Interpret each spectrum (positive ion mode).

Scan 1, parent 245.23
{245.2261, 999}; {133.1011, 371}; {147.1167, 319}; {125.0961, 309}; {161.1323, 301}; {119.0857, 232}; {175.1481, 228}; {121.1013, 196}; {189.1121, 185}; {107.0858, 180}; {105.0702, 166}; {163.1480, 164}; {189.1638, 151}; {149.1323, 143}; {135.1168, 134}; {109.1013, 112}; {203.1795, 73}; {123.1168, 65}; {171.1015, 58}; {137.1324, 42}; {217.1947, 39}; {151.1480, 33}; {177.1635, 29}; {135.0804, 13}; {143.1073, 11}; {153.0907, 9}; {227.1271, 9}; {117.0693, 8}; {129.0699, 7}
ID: Formula: undetermined. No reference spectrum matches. Retention 5.0 min.

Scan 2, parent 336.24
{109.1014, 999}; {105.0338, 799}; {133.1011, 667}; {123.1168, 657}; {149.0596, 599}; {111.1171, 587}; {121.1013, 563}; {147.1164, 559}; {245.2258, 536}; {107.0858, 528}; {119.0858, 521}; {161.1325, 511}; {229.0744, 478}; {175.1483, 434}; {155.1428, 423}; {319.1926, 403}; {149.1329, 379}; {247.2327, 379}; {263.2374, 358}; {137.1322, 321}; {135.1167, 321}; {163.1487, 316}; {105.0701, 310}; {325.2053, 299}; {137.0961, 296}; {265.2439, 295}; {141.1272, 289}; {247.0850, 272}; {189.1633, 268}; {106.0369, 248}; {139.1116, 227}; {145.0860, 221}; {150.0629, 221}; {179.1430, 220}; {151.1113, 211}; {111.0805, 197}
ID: Fragments with one fitting formula: 163.1487 C12H19+, 161.1325 C12H17+, 149.1329 C11H17+, 147.1164 C11H15+, 145.0860 C7H13O3+, 137.1322 C10H17+, 135.1167 C10H15+, 133.1011 C10H13+, 123.1168 C9H15+, 119.0858 C9H11+, 111.1171 C8H15+, 111.0805 C7H11O+, 109.1014 C8H13+, 107.0858 C8H11+, 105.0701 C8H9+. Formula: undetermined. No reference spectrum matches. Retention 5.0 min.

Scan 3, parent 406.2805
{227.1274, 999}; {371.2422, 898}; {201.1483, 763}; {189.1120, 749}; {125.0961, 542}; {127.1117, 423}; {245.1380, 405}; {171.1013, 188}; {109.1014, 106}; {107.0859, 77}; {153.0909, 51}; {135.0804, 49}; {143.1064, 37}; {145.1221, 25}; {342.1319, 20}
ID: Fragments with one fitting formula: 127.1117 C8H15O+, 125.0961 C8H13O+, 109.1014 C8H13+, 107.0859 C8H11+. Formula: undetermined. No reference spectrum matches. Retention 5.0 min.

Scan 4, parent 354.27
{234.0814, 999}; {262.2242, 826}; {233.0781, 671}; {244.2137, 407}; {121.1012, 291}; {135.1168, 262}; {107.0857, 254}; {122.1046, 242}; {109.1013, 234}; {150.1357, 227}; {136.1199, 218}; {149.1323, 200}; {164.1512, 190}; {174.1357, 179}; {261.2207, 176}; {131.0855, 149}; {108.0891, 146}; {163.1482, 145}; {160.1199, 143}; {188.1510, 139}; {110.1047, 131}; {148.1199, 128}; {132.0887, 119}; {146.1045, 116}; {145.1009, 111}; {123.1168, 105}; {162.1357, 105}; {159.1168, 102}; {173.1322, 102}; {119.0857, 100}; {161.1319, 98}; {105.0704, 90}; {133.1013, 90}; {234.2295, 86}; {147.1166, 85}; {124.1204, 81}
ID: Ion formula probably C21H37O4+. What was isolated is the M+1 isotope of that ion. Retention 5.0 min.

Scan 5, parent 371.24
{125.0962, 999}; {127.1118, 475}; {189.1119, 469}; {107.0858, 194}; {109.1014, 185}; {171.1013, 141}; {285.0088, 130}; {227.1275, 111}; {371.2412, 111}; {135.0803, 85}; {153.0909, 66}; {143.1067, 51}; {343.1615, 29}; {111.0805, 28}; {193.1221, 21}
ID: Fragments with one fitting formula: 143.1067 C8H15O2+, 127.1118 C8H15O+, 125.0962 C8H13O+, 109.1014 C8H13+, 107.0858 C8H11+. Formula: undetermined. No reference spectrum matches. Retention 5.0 min.

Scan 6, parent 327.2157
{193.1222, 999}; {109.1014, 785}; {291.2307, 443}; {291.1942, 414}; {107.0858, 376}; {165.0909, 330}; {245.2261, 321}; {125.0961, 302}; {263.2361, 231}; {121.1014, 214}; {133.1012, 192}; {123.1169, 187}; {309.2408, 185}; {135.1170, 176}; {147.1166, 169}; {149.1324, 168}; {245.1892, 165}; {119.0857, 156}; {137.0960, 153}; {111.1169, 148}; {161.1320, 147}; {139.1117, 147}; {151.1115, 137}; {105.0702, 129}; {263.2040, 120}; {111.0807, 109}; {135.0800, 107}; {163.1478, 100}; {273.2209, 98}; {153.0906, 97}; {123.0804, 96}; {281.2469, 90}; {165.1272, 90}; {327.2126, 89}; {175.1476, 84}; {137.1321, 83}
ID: Fragments with one fitting formula: 163.1478 C12H19+, 161.1320 C12H17+, 149.1324 C11H17+, 147.1166 C11H15+, 139.1117 C9H15O+, 137.1321 C10H17+, 135.1170 C10H15+, 133.1012 C10H13+, 125.0961 C8H13O+, 123.1169 C9H15+, 123.0804 C8H11O+, 119.0857 C9H11+, 111.1169 C8H15+, 111.0807 C7H11O+, 109.1014 C8H13+, 107.0858 C8H11+, 105.0702 C8H9+. Formula: undetermined. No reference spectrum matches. Retention 5.0 min.

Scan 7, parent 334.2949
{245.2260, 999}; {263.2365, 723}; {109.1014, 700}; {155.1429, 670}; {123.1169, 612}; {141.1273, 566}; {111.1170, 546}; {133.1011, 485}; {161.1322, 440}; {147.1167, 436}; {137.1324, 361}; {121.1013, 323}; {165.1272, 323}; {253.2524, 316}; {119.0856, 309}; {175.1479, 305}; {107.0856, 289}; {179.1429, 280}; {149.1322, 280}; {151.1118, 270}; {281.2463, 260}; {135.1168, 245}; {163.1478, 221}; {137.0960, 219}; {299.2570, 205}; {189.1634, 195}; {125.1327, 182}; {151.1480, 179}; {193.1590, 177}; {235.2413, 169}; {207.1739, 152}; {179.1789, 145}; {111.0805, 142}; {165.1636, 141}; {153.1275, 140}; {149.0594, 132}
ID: Fragments with one fitting formula: 133.1011 C10H13+, 125.1327 C9H17+, 123.1169 C9H15+, 119.0856 C9H11+, 111.1170 C8H15+, 111.0805 C7H11O+, 109.1014 C8H13+, 107.0856 C8H11+. Formula: undetermined. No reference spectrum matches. Retention 5.1 min.

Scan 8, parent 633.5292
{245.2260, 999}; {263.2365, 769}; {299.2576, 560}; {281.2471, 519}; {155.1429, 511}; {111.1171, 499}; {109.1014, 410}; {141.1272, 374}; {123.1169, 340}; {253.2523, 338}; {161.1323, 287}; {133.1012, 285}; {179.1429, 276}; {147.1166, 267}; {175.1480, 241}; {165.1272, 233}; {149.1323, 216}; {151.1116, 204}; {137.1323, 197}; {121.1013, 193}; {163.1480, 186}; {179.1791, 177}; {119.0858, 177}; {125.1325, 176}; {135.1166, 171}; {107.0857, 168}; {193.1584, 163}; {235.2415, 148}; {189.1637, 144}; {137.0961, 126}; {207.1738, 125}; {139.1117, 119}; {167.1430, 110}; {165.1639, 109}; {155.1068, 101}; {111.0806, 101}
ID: Fragments with one fitting formula: 167.1430 C11H19O+, 165.1639 C12H21+, 163.1480 C12H19+, 161.1323 C12H17+, 155.1068 C9H15O2+, 149.1323 C11H17+, 147.1166 C11H15+, 139.1117 C9H15O+, 137.1323 C10H17+, 137.0961 C9H13O+, 135.1166 C10H15+, 133.1012 C10H13+, 125.1325 C9H17+, 123.1169 C9H15+, 119.0858 C9H11+, 111.1171 C8H15+, 111.0806 C7H11O+, 109.1014 C8H13+, 107.0857 C8H11+. Formula: undetermined. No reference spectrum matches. Retention 5.1 min.

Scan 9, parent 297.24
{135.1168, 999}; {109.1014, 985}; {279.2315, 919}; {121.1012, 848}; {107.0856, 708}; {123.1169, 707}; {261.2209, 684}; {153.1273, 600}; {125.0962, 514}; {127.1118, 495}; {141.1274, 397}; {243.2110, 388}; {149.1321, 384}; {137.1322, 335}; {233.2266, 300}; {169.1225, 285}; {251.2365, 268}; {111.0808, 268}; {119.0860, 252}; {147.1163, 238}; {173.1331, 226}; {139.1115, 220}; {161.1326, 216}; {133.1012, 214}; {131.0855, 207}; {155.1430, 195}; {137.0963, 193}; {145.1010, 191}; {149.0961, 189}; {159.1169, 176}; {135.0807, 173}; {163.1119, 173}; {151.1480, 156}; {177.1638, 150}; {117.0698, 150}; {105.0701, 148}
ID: Formula: undetermined. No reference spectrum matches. Retention 5.1 min.

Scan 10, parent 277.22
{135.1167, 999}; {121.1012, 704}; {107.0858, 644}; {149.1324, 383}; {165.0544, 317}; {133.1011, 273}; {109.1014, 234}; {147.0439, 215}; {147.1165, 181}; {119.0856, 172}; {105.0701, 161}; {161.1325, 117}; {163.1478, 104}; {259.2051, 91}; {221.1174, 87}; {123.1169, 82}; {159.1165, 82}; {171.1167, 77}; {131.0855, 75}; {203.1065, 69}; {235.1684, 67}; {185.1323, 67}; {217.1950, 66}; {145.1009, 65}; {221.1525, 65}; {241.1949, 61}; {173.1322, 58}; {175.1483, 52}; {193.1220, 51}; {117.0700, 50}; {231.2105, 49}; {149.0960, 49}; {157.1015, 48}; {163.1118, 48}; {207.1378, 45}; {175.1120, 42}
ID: Formula: undetermined. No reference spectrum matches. Retention 5.1 min.

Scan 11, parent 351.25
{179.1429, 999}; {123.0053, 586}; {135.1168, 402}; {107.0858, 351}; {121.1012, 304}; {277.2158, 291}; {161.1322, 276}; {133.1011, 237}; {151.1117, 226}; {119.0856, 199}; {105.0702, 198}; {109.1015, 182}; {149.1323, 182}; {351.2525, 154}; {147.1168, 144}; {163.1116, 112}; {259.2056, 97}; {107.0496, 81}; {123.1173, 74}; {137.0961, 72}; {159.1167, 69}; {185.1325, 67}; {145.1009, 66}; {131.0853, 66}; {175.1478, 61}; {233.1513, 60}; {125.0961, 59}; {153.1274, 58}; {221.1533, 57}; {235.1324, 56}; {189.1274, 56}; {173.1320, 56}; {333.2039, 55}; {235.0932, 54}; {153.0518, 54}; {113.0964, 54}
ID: Fragments with one fitting formula: 153.1274 C10H17O+, 151.1117 C10H15O+, 149.1323 C11H17+, 147.1168 C11H15+, 145.1009 C11H13+, 137.0961 C9H13O+, 135.1168 C10H15+, 133.1011 C10H13+, 131.0853 C10H11+, 125.0961 C8H13O+, 123.1173 C9H15+, 119.0856 C9H11+, 113.0964 C7H13O+, 109.1015 C8H13+, 107.0858 C8H11+, 107.0496 C7H7O+, 105.0702 C8H9+. Formula: undetermined. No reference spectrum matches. Retention 5.1 min.

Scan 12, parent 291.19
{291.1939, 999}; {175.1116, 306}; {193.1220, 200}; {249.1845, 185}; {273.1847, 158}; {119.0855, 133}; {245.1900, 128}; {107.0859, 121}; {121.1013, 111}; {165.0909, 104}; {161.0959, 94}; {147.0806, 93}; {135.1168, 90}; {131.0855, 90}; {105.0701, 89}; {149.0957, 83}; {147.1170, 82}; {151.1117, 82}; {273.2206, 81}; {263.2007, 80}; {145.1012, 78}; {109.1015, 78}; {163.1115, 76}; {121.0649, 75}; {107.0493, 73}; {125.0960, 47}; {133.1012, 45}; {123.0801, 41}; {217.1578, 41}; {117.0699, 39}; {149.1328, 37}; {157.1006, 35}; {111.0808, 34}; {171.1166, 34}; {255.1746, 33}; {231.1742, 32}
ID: Fragments with one fitting formula: 171.1166 C13H15+, 157.1006 C12H13+, 149.1328 C11H17+, 147.1170 C11H15+, 145.1012 C11H13+, 135.1168 C10H15+, 133.1012 C10H13+, 131.0855 C10H11+, 125.0960 C8H13O+, 119.0855 C9H11+, 117.0699 C9H9+, 111.0808 C7H11O+, 109.1015 C8H13+, 107.0859 C8H11+, 105.0701 C8H9+. Formula: undetermined. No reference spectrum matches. Retention 5.1 min.

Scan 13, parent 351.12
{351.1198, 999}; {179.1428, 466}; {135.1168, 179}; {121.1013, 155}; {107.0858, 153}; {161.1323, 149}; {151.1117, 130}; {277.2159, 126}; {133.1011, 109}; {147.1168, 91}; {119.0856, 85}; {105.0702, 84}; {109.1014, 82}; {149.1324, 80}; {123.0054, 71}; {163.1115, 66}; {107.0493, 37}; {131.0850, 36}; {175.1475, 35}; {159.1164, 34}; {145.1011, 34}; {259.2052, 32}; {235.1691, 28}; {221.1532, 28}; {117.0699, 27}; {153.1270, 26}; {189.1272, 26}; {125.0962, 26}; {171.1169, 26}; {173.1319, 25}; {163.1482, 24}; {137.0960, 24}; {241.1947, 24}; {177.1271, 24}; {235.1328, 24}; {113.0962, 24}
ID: Fragments with one fitting formula: 173.1319 C13H17+, 171.1169 C13H15+, 163.1482 C12H19+, 161.1323 C12H17+, 159.1164 C12H15+, 151.1117 C10H15O+, 149.1324 C11H17+, 147.1168 C11H15+, 145.1011 C11H13+, 135.1168 C10H15+, 133.1011 C10H13+, 131.0850 C10H11+, 125.0962 C8H13O+, 119.0856 C9H11+, 117.0699 C9H9+, 113.0962 C7H13O+, 109.1014 C8H13+, 107.0858 C8H11+, 107.0493 C7H7O+, 105.0702 C8H9+. Formula: undetermined. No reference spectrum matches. Retention 5.1 min.

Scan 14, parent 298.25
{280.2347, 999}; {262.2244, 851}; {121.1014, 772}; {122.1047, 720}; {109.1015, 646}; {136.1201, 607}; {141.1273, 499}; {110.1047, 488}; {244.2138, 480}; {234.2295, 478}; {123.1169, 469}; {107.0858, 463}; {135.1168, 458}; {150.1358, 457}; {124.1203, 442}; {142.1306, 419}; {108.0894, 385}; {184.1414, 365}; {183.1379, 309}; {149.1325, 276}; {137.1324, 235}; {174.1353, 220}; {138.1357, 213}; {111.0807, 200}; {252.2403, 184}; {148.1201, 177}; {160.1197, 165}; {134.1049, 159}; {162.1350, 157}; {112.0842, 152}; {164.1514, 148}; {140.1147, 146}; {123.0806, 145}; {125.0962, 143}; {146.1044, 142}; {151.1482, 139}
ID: Fragments with one fitting formula: 151.1482 C11H19+, 149.1325 C11H17+, 141.1273 C9H17O+, 137.1324 C10H17+, 135.1168 C10H15+, 125.0962 C8H13O+, 123.1169 C9H15+, 123.0806 C8H11O+, 111.0807 C7H11O+, 109.1015 C8H13+, 107.0858 C8H11+. Formula: undetermined. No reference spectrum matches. Retention 5.1 min.

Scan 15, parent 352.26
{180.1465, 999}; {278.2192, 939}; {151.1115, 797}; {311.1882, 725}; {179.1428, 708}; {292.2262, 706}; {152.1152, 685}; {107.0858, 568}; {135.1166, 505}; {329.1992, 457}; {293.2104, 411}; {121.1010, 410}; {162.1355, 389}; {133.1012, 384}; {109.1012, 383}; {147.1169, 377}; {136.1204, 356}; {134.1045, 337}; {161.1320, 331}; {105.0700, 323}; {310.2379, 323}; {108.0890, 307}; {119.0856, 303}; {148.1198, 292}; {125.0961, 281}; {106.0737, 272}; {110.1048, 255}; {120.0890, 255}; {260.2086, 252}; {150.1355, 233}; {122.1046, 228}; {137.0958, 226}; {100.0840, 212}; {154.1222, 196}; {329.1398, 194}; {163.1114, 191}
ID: Fragments with one fitting formula: 161.1320 C12H17+, 147.1169 C11H15+, 135.1166 C10H15+, 133.1012 C10H13+, 125.0961 C8H13O+, 119.0856 C9H11+, 109.1012 C8H13+, 107.0858 C8H11+, 105.0700 C8H9+. Formula: undetermined. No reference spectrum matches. Retention 5.1 min.

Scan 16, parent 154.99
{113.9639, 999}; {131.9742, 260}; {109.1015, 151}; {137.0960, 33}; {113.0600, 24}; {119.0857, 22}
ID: Reads as inorganic or metal-containing ion. Estimated probability 0.80. Retention 5.2 min.

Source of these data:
MS platform: qExactive
This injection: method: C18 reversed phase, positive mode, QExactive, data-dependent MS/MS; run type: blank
Dataset: Fermentation Festival Samples GNPS
